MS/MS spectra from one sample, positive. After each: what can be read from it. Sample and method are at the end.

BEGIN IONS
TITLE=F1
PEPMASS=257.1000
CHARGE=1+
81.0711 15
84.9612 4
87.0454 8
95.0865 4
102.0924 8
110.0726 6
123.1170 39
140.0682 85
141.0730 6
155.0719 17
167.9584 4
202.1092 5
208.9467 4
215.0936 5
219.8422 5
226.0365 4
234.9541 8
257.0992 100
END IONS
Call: Composition C10H18NaO6+; not identified further. This ion alone may not settle the call. RT 2.3 min.

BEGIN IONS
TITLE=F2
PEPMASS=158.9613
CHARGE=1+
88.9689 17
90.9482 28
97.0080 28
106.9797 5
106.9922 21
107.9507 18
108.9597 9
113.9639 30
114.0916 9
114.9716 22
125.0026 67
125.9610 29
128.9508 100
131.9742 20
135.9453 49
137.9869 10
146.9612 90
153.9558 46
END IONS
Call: Reads as inorganic or metal-containing ion. RT 2.4 min.

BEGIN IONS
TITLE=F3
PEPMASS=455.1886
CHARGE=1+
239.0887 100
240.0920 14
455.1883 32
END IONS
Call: Tentative composition C20H32NaO10+. This ion alone may not settle the call. RT 2.4 min.

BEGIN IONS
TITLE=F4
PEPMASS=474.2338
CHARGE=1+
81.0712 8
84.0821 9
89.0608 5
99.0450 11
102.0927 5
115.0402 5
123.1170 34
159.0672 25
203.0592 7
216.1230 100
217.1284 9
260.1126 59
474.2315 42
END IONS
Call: Tentative composition C22H36NO10+. RT 2.4 min.
Assigned peaks: m/z 81.0712 C6H9+ | m/z 84.0821 C5H10N+ | m/z 89.0608 C4H9O2+ | m/z 99.0450 C5H7O2+ | m/z 102.0927 C5H12NO+ | m/z 115.0402 C5H7O3+ | m/z 123.1170 C9H15+ | m/z 159.0672 C7H11O4+ | m/z 216.1230 C10H18NO4+ | m/z 260.1126 C11H18NO6+ | m/z 474.2315 precursor

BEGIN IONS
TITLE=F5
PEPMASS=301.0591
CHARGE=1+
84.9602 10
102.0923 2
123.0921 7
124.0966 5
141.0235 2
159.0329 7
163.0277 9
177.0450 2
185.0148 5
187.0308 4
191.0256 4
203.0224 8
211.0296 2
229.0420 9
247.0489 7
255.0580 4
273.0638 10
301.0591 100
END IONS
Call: Reads as metal adduct ion. RT 2.5 min.

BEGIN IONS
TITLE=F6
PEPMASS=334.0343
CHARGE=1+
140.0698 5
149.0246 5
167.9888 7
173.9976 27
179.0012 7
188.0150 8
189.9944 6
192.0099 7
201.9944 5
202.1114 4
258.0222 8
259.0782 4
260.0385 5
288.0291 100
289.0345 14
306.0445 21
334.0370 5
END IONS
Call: Reads as iron adduct ion (FeC11H18O8+). This scan alone may not settle the call. RT 2.5 min.

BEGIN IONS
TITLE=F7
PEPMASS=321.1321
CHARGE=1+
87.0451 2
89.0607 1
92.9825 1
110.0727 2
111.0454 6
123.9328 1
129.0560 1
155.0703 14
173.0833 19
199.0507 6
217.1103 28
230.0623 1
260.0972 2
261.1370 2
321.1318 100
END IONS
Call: Fragments with one fitting formula: 89.0607 C4H9O2+, 87.0451 C4H7O2+. RT 2.5 min.

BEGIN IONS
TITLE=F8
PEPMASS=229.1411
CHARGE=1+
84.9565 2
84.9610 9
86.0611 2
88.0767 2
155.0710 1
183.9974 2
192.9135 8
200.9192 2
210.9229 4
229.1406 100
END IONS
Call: Reads as inorganic or metal-containing ion. This scan alone may not settle the call. RT 2.5 min.

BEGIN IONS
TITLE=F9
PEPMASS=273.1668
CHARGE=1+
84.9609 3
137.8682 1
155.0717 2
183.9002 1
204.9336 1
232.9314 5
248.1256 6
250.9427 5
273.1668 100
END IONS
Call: Reads as inorganic or metal-containing ion. This scan alone may not settle the call. RT 2.6 min.

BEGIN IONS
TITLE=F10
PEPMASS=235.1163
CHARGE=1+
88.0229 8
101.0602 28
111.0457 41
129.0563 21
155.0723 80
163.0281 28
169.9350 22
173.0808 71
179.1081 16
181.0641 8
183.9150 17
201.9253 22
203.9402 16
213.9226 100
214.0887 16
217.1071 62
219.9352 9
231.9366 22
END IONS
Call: Ion C10H19O6+, likely [M+H]+ of C10H18O6; structure open. RT 2.6 min.
Assigned peaks: m/z 101.0602 C5H9O2+ | m/z 111.0457 C6H7O2+ | m/z 129.0563 C6H9O3+ | m/z 155.0723 C8H11O3+ (C2H8O3 lost) | m/z 173.0808 C8H13O4+ (C2H6O2 lost) | m/z 217.1071 C10H17O5+ (H2O lost)
Possible structures for C10H18O6 [M+H]+ (probability): bis(2-hydroxyethyl) hexanedioate, O=C(CCCCC(=O)OCCO)OCCO (0.37) | 6-[2-(2-hydroxyethoxy)ethoxy]-6-oxohexanoic acid, O=C(O)CCCCC(=O)OCCOCCO (0.04) | other (0.59)

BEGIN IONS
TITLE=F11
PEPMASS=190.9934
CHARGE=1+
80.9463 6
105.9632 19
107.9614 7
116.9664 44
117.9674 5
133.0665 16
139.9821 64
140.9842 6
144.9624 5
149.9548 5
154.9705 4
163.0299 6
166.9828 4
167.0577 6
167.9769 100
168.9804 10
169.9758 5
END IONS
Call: Reads as inorganic or metal-containing ion. RT 2.6 min.

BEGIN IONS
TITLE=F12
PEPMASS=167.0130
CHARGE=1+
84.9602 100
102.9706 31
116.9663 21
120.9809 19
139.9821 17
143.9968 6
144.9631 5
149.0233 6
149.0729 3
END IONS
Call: Reads as inorganic or metal-containing ion. RT 2.6 min.

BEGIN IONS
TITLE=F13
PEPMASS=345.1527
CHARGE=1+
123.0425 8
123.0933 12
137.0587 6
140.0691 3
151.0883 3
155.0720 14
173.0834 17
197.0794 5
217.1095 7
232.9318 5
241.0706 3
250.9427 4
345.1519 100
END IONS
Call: Tentative composition C14H26NaO8+. This scan alone may not settle the call. RT 2.6 min.

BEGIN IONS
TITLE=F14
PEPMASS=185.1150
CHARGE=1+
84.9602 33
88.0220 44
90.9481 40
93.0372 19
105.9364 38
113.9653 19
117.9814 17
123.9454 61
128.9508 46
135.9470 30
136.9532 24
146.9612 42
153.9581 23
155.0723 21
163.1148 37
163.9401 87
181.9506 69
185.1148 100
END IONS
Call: Unknown. RT 2.6 min.

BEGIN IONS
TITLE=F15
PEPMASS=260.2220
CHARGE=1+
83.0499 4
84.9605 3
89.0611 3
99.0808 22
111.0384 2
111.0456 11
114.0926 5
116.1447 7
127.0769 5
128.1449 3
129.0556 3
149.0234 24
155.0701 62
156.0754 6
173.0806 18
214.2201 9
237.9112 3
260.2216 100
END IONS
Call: Fragments with one fitting formula: 116.1447 C7H18N+. RT 2.6 min.

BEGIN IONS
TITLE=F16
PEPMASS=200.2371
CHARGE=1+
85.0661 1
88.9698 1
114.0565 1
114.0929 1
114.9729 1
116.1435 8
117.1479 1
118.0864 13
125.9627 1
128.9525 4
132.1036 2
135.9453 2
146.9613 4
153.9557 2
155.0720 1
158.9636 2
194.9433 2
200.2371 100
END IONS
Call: Tentative composition C13H30N+. RT 2.7 min.

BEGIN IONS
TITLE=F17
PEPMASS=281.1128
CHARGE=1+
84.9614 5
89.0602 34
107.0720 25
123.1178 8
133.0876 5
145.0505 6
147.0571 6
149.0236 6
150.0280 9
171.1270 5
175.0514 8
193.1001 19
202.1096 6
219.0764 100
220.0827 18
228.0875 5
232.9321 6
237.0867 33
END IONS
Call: Fragments with one fitting formula: 123.1178 C9H15+, 89.0602 C4H9O2+. Candidate ion formulas, none certain: C13H17N2O5+, score 0.22. RT 2.7 min.

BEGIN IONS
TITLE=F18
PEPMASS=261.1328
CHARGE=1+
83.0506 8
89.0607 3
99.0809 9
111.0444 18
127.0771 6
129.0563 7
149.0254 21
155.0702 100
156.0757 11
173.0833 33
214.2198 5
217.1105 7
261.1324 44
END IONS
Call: Reads as magnesium adduct ion (MgC12H19N3O2+). RT 2.7 min.

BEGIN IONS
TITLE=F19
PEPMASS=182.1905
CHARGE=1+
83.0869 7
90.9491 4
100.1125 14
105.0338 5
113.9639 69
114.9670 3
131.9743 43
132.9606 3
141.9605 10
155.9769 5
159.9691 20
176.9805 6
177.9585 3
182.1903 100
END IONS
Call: Composition C12H24N+; not identified further. Much of the strong signal is not assigned to this ion. RT 2.7 min.

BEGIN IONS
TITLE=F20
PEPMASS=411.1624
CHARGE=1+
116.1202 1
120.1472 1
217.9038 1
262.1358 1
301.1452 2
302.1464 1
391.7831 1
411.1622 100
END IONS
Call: Composition C18H28NaO9+; not identified further. This ion alone may not settle the call. RT 2.7 min.

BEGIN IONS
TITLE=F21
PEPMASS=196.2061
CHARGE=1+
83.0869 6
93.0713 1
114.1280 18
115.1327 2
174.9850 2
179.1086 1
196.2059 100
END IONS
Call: [M+H]+ of C13H25N, probably N,N-Dicyclohexylmethylamine, CN(C1CCCCC1)C1CCCCC1. RT 2.8 min.
Assigned peaks: m/z 83.0869 C6H11+ (*C1CCCCC1) | m/z 93.0713 C7H9+ | m/z 114.1280 C7H16N+ (*N(C)C1CCCCC1) | m/z 196.2059 precursor
Possible structures for C13H25N [M+H]+ (probability): N,N-Dicyclohexylmethylamine, CN(C1CCCCC1)C1CCCCC1 (0.88) | N-hept-6-enylcyclohexanamine, C=CCCCCCNC1CCCCC1 (0.05) | other (0.07)

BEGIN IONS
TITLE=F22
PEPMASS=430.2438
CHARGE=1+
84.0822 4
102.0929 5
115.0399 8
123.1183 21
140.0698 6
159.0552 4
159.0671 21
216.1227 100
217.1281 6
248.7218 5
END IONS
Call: [M+H]+ of C21H35NO8, probably COC(=O)CCC(=O)OCCN1C(C)(C)CC(OC(=O)CCC(=O)OC)CC1(C)C. Likely class: Carboxylic acids and derivatives. RT 2.8 min.
Assigned peaks: m/z 102.0929 C5H12NO+ | m/z 115.0399 C5H7O3+ (*C(=O)CCC(=O)OC) | m/z 123.1183 C9H15+ | m/z 140.0698 C7H10NO2+ | m/z 159.0671 C7H11O4+ (*CCOC(=O)CCC(=O)OC) | m/z 216.1227 C10H18NO4+
Possible structures for C21H35NO8 [M+H]+ (probability): COC(=O)CCC(=O)OCCN1C(C)(C)CC(OC(=O)CCC(=O)OC)CC1(C)C (0.77) | other (0.23)

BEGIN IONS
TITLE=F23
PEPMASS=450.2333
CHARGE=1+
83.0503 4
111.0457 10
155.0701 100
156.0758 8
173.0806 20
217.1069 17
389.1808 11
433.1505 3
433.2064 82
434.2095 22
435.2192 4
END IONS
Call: [M+NH4]+ of C20H32O10, probably 1,4,7,14,17,20-hexaoxacyclohexacosane-8,13,21,26-tetrone, O=C1CCCCC(=O)OCCOCCOC(=O)CCCCC(=O)OCCOCCO1. RT 2.8 min.
Assigned peaks: m/z 111.0457 C6H7O2+ | m/z 155.0701 C8H11O3+ | m/z 173.0806 C8H13O4+ | m/z 217.1069 C10H17O5+ | m/z 389.1808 C18H29O9+ (C2H7NO lost) | m/z 433.2064 C20H33O10+ (NH3 lost)
Possible structures for C20H32O10 [M+NH4]+ (probability): 1,4,7,14,17,20-hexaoxacyclohexacosane-8,13,21,26-tetrone, O=C1CCCCC(=O)OCCOCCOC(=O)CCCCC(=O)OCCOCCO1 (0.74) | other (0.26)

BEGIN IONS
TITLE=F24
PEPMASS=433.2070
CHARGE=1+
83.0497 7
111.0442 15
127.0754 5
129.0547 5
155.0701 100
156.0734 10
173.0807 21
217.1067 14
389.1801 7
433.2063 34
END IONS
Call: [M+H]+ of C20H32O10; best candidate, uncertain: 1,4,7,14,17,20-hexaoxacyclohexacosane-8,13,21,26-tetrone, O=C1CCCCC(=O)OCCOCCOC(=O)CCCCC(=O)OCCOCCO1. RT 2.8 min.
Assigned peaks: m/z 83.0497 C5H7O+ | m/z 111.0442 C6H7O2+ | m/z 127.0754 C7H11O2+ | m/z 129.0547 C6H9O3+ | m/z 155.0701 C8H11O3+ | m/z 173.0807 C8H13O4+ | m/z 217.1067 C10H17O5+ | m/z 389.1801 C18H29O9+ (C2H4O lost) | m/z 433.2063 precursor
Possible structures for C20H32O10 [M+H]+ (probability): 1,4,7,14,17,20-hexaoxacyclohexacosane-8,13,21,26-tetrone, O=C1CCCCC(=O)OCCOCCOC(=O)CCCCC(=O)OCCOCCO1 (0.67) | other (0.33)

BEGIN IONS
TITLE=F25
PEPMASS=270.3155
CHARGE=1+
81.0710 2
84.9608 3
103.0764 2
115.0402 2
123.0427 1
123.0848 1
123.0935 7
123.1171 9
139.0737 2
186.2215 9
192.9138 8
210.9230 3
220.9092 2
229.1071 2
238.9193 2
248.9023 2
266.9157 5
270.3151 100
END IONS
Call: Tentative composition C18H40N+. This scan alone may not settle the call. RT 2.8 min.

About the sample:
Source: Homo sapiens
Instrument: Q Exactive
Preparation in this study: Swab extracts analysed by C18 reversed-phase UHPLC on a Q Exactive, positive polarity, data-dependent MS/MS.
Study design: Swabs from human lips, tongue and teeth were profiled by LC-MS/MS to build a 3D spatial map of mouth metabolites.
Material: mouth swab
Method: C18 RP-UHPLC, Q Exactive, positive mode
Title: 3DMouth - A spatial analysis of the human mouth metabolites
